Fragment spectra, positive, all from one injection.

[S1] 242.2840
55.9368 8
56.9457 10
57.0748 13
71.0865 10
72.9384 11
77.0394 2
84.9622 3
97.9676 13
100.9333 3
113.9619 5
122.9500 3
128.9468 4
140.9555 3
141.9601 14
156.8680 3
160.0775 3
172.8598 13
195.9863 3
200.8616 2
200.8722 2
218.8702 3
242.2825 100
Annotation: Low-mass fragments fit 71.0865 C5H11+. tR 26.2 min.

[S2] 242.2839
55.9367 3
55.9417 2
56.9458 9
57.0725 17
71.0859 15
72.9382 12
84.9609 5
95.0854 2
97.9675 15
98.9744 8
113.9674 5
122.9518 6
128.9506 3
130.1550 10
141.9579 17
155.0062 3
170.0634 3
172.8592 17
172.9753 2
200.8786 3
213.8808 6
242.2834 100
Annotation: Ion formula C16H36N+; adduct and structure open. tR 26.2 min.

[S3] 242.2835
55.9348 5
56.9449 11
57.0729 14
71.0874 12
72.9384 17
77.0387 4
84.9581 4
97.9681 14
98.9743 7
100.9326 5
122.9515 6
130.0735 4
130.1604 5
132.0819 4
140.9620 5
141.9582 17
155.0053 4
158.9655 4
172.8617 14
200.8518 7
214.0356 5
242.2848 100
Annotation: Ion formula C16H36N+; adduct and structure open. tR 26.2 min.

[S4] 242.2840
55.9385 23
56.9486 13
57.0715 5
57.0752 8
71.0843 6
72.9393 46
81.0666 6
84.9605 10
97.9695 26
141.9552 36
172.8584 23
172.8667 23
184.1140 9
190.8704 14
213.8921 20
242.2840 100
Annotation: Tentative composition C16H36N+. Much of the strong signal is not assigned to this ion. tR 26.3 min.

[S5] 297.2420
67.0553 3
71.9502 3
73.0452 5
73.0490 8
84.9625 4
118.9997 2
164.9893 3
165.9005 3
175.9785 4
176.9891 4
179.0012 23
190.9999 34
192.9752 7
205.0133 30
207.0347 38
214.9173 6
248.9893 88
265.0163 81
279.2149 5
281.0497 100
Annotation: Likely siloxane background ion. (p = 0.95). tR 26.3 min.

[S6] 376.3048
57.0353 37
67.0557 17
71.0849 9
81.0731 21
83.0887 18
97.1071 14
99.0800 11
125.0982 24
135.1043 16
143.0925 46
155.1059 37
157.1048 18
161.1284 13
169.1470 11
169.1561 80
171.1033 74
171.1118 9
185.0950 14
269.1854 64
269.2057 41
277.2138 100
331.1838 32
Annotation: Tentative composition C20H42NO5+. This scan alone may not settle the call. Much of the strong signal is not assigned to this ion. tR 26.3 min.

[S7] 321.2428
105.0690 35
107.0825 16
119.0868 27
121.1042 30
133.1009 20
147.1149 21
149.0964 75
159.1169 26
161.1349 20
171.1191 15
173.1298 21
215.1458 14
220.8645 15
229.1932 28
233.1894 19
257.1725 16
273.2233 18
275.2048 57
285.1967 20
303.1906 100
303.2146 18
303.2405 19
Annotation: Tentative composition C20H33O3+. Much of the strong signal is not assigned to this ion. tR 26.4 min.

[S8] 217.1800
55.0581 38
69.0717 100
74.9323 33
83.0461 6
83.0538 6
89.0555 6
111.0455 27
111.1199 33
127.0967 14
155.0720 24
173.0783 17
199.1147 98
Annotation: C12H25O3+; most likely C12H24O3 as [M+H]+. No structure assigned. Much of the strong signal is not assigned to this ion. tR 26.5 min.

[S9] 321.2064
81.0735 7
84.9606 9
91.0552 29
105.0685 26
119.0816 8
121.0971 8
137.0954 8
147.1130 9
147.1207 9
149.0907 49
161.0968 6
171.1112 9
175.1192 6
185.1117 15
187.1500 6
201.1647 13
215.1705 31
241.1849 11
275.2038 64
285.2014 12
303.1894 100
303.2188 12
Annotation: Tentative composition C19H29O4+. Much of the strong signal is not assigned to this ion. tR 26.5 min.

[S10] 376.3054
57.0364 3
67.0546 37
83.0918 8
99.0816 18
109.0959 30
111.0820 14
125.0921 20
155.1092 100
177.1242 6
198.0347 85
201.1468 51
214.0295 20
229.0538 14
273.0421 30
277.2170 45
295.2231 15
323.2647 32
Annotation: Tentative composition C20H42NO5+. tR 26.5 min.

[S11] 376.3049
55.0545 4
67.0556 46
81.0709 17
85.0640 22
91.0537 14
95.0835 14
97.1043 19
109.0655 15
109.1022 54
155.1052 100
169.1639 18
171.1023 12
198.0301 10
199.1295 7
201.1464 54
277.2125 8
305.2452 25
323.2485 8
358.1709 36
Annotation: Tentative composition C20H42NO5+. This scan alone may not settle the call. tR 26.6 min.

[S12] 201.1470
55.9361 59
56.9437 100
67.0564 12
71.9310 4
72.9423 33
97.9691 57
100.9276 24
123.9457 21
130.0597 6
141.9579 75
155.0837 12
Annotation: Likely inorganic or metal-containing ion. (p = 0.80). tR 26.7 min.

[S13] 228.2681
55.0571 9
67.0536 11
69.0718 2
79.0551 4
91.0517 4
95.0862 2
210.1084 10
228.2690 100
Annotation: Ion formula C15H34N+; adduct and structure open. tR 26.8 min.

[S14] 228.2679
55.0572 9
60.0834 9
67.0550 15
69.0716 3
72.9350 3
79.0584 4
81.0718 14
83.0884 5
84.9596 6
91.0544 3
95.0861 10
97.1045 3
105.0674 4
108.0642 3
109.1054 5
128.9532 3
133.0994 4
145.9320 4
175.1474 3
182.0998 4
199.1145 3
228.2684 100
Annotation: Tentative composition C15H34N+. tR 26.8 min.

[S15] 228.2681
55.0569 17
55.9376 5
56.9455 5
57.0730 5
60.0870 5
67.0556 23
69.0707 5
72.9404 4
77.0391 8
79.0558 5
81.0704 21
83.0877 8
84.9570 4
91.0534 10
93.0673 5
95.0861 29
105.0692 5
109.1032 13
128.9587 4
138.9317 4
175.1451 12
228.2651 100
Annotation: Unassigned. tR 26.9 min.

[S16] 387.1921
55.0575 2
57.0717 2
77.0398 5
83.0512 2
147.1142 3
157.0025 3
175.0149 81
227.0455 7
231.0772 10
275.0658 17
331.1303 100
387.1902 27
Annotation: Tentative composition C21H27N2O5+. (p = 0.75). tR 26.9 min.
Annotated peaks: 387.1902: C21H27N2O5+ precursor; 331.1303: C17H19N2O5+ (loss of C4H8); 275.0658: C13H11N2O5+; 231.0772: C12H11N2O3+; 227.0455: C12H7N2O3+; 77.0398: C6H5+

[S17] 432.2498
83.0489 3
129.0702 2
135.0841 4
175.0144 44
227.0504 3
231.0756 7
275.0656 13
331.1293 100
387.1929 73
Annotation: Mass differences fit C2H7N to 387.1929. Tentative formulas, best first: C23H34N3O5+ 0.12. tR 26.9 min.

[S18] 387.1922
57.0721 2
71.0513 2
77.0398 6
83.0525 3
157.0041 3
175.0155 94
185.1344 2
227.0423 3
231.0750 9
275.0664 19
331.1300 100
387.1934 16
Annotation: Mass differences fit C4H8 to 331.1300. Low-mass fragments fit 77.0398 C6H5+. tR 26.9 min.

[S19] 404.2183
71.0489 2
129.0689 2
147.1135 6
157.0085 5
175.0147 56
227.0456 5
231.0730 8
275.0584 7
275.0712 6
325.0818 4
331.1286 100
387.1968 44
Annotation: Likely metal adduct ion. (p = 0.57). tR 26.9 min.

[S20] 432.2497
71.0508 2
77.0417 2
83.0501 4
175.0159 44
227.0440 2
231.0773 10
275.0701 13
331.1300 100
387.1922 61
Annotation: Mass differences fit C2H7N to 387.1922. Tentative formulas, best first: C21H39NO6P+ 0.42. tR 26.9 min.

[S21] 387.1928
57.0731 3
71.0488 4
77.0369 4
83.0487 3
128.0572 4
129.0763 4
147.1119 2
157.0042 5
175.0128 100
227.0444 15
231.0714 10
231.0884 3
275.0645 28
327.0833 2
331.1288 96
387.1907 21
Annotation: Tentative composition C21H27N2O5+. (p = 0.75). tR 26.9 min.
Annotated peaks: 387.1907: C21H27N2O5+ precursor; 331.1288: C17H19N2O5+ (loss of C4H8); 227.0444: C12H7N2O3+; 71.0488: C4H7O+

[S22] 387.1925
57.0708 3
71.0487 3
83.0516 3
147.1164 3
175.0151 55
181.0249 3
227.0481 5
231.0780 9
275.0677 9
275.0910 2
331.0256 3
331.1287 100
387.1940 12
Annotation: Tentative composition C21H27N2O5+. (p = 0.75). tR 27.0 min.
Annotated peaks: 387.1940: C21H27N2O5+ precursor; 331.1287: C17H19N2O5+ (loss of C4H8); 275.0677: C13H11N2O5+; 231.0780: C12H11N2O3+

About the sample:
Source given for the study: vinegar
MS platform: Agilent 5977B,  TripleTOF5600
Material: commercial vinegar
Title: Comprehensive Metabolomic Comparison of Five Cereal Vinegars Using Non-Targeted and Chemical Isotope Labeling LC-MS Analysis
